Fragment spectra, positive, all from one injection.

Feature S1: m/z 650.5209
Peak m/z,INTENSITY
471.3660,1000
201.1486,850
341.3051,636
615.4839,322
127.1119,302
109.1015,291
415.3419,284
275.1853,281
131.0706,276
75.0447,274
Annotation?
Losses from the precursor: H2O + NH3 to 615.4839. Fragments with one fitting formula: 131.0706 C6H11O3+, 127.1119 C8H15O+, 109.1015 C8H13+, 75.0447 C3H7O2+. Eluted at 6.4 min.

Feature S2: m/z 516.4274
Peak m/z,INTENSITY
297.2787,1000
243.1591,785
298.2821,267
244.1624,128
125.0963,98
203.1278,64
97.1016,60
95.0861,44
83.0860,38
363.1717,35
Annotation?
Fragments with one fitting formula: 125.0963 C8H13O+, 97.1016 C7H13+. Formula candidates: C29H58NO6+ (79% of fragment height). Eluted at 6.5 min.

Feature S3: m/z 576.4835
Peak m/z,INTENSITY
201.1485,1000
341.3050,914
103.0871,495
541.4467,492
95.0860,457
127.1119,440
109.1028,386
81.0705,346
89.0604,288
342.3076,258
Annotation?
Best ion formula, uncertain: C32H66NO7+. Confidence 0.75. Eluted at 6.5 min.
Peaks: 81.0705 = C6H9+; 95.0860 = C7H11+; 127.1119 = C8H15O+; 201.1485 = C11H21O3+; 341.3050 = C21H41O3+; 541.4467 = C32H61O6+ loss of H2O + NH3

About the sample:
Listed for the study as a whole: Homo sapiens, environmental samples
Mass spectrometer: Orbitrap (Q-Exactive)
Study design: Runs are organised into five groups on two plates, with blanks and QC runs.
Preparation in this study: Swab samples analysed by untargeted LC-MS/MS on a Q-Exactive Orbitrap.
Material: swab
